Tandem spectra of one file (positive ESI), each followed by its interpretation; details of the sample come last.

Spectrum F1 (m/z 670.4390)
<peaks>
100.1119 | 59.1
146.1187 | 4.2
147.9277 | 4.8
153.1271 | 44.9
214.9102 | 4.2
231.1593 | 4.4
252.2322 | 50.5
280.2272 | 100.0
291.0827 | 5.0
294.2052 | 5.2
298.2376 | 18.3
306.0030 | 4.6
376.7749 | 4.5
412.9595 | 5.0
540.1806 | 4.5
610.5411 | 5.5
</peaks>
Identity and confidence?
C33H60N5O9+; most likely C33H59N5O9 as [M+H]+. No structure assigned. Eluted at 616 s.
Possible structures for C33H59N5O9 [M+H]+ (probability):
  CCCCCCC1OC(=O)CNC(=O)C(C(C)OC)NC(=O)C(CO)NC(=O)C(C(C)CC)NC(=O)C(CC(C)C)N(C)C(=O)C1C: 37%
  CCCCCCC1OC(=O)CNC(=O)C(C(C)O)NC(=O)C(C(C)O)NC(=O)C(C(C)CC)NC(=O)C(CC(C)C)N(C)C(=O)C1C: 4%
  CCCCCCC1OC(=O)CNC(=O)C(C(C)O)NC(=O)CC(CO)NC(=O)C(C(C)CC)NC(=O)C(CC(C)C)N(C)C(=O)C1C: 4%
  none of these: 55%
Peak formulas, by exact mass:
  m/z 100.1119 C6H14N+
  m/z 153.1271 C10H17O+
  m/z 252.2322 C16H30NO+
  m/z 280.2272 C17H30NO2+
  m/z 291.0827 C10H15N2O8+
  m/z 294.2052 C17H28NO3+
  m/z 298.2376 C17H32NO3+

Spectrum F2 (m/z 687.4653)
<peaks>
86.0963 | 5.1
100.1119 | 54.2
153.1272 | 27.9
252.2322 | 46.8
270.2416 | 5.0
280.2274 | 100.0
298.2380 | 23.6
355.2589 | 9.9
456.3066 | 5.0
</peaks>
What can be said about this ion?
C33H63N6O9+; most likely C33H59N5O9 as [M+NH4]+. No structure assigned. Eluted at 618 s.
Possible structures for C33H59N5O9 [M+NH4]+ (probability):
  CCCCCCC1OC(=O)CNC(=O)C(C(C)OC)NC(=O)C(CO)NC(=O)C(C(C)CC)NC(=O)C(CC(C)C)N(C)C(=O)C1C: 36%
  CCCCCCC1OC(=O)CNC(=O)C(C(C)O)NC(=O)CC(CO)NC(=O)C(C(C)CC)NC(=O)C(CC(C)C)N(C)C(=O)C1C: 8%
  CCCCCCC1OC(=O)CNC(=O)C(C(C)O)NC(=O)C(C(C)O)NC(=O)C(C(C)CC)NC(=O)C(CC(C)C)N(C)C(=O)C1C: 5%
  none of these: 51%
Peak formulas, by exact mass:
  m/z 86.0963 C5H12N+
  m/z 100.1119 C6H14N+
  m/z 153.1272 C10H17O+
  m/z 252.2322 C16H30NO+
  m/z 270.2416 C16H32NO2+
  m/z 280.2274 C17H30NO2+
  m/z 298.2380 C17H32NO3+
  m/z 456.3066 C23H42N3O6+

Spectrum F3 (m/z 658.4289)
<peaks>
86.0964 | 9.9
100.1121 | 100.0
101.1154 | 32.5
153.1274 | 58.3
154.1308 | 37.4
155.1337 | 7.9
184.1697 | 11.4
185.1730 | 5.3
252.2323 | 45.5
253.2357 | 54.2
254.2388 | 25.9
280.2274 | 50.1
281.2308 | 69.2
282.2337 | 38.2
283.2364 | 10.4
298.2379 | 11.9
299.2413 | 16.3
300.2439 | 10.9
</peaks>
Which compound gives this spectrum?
C32H58N5O9+; most likely C32H57N5O9 as [M+H]+. No structure assigned. The selected precursor is its M+2 isotope peak. Eluted at 618 s.

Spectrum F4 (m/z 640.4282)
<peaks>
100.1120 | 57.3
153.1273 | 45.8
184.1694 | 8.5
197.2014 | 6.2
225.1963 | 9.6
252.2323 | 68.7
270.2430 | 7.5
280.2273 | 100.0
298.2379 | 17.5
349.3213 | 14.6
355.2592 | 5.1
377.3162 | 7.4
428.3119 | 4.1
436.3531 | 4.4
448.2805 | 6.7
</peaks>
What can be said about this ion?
[M+H]+ of C32H57N5O8; a weak lead is CCCCCCC1OC(=O)CNC(=O)C(CC)NC(=O)C(CO)NC(=O)C(C(C)CC)NC(=O)C(CC(C)C)N(C)C(=O)C1C or something close to it. Eluted at 621 s.
Peak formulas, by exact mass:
  m/z 100.1120 C6H14N+
  m/z 153.1273 C10H17O+
  m/z 184.1694 C11H22NO+
  m/z 197.2014 C12H25N2+
  m/z 225.1963 C13H25N2O+
  m/z 252.2323 C16H30NO+
  m/z 270.2430 C16H32NO2+
  m/z 280.2273 C17H30NO2+
  m/z 298.2379 C17H32NO3+
  m/z 349.3213 C22H41N2O+
  m/z 355.2592 C19H35N2O4+
  m/z 377.3162 C23H41N2O2+
  m/z 428.3119 C22H42N3O5+
  m/z 436.3531 C25H46N3O3+
  m/z 448.2805 C24H38N3O5+

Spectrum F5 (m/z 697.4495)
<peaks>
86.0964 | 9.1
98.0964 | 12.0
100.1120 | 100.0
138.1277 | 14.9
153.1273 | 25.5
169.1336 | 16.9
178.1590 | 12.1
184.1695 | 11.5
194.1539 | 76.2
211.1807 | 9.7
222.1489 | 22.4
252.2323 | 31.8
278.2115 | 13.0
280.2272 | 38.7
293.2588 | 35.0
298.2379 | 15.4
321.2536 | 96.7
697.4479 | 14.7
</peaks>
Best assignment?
[M+H]+ of C34H60N6O9; a weak lead is CCCCCCC1OC(=O)CNC(=O)C(C(O)CO)NC(=O)C(CN)NC(=O)C(C2CCCCC2)NC(=O)C(CC(C)C)N(C)C(=O)C1C or something close to it. Eluted at 621 s.
Peak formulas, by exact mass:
  m/z 86.0964 C5H12N+
  m/z 98.0964 C6H12N+
  m/z 100.1120 C6H14N+
  m/z 138.1277 C9H16N+
  m/z 153.1273 C10H17O+
  m/z 169.1336 C9H17N2O+
  m/z 178.1590 C12H20N+
  m/z 184.1695 C11H22NO+
  m/z 194.1539 C12H20NO+
  m/z 211.1807 C12H23N2O+
  m/z 222.1489 C13H20NO2+
  m/z 252.2323 C16H30NO+
  m/z 278.2115 C17H28NO2+
  m/z 280.2272 C17H30NO2+
  m/z 293.2588 C18H33N2O+
  m/z 298.2379 C17H32NO3+
  m/z 321.2536 C19H33N2O2+
  m/z 697.4479 C34H61N6O9+ (precursor)

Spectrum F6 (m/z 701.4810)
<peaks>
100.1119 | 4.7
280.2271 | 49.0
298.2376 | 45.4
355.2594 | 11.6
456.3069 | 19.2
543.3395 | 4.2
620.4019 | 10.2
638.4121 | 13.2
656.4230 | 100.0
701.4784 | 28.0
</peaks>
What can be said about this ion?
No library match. No confident formula. Neutral losses: C2H7N to 656.4230. Eluted at 621 s.

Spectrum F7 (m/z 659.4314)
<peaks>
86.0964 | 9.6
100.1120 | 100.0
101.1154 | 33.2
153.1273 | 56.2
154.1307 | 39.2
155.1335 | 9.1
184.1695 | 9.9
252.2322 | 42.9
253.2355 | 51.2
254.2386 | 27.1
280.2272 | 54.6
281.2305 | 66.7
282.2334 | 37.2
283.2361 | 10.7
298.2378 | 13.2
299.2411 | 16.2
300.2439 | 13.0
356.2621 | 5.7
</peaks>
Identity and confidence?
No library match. No confident formula. Fragments with one fitting formula: 153.1273 C10H17O+, 100.1120 C6H14N+, 86.0964 C5H12N+. Eluted at 622 s.

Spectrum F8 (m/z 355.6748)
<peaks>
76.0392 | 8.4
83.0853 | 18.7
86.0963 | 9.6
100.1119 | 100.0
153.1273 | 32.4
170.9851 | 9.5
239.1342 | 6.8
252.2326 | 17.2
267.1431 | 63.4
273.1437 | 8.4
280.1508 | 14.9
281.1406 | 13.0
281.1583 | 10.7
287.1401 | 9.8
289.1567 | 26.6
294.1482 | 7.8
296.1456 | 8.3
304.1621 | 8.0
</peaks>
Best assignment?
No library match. No confident formula. Fragments with one fitting formula: 153.1273 C10H17O+, 100.1119 C6H14N+, 86.0963 C5H12N+, 83.0853 C6H11+, 76.0392 C2H6NO2+. Eluted at 623 s.

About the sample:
Acquired on: Orbitrap Fusion
Material: globomycin standard
Method: positive mode, Orbitrap Fusion
Run type: standard
Dataset: Globomycin standard mass spectrums positive and negative mode MS and MS/MS
Repository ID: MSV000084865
